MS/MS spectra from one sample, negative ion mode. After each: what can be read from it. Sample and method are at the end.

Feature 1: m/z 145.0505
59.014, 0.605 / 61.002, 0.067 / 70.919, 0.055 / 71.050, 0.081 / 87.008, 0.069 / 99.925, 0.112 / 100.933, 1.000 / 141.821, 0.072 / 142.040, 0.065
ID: Fragments: 87.008 C3H3O3-, 71.050 C4H7O-, 59.014 C2H3O2-. The ion is C6H9O4-. Much of the strong signal is not assigned to this ion. The spectrum may be mixed. RT 86 s. Energy setting: 35.

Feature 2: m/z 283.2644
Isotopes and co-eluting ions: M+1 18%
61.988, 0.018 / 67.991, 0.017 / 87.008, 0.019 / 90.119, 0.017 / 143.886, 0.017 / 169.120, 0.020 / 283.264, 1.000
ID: Best ion formula, uncertain: C18H35O2-. RT 87 s. Energy setting: 35.

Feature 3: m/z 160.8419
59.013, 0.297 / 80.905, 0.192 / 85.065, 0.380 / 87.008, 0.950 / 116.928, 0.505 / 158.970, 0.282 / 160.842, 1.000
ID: Likely inorganic or metal-containing ion. A better scan would help confirm this. Estimated probability 0.78. RT 88 s. Energy setting: 35.

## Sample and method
Organism or sample type: Vibrio cholerae
Mass spectrometer: Thermo Fusion Orbitrap
Sample: genotype: wild type; strain: N16961 background; material: bacterial cells; method: hilic neg; sample source: Bacterial origin
Study: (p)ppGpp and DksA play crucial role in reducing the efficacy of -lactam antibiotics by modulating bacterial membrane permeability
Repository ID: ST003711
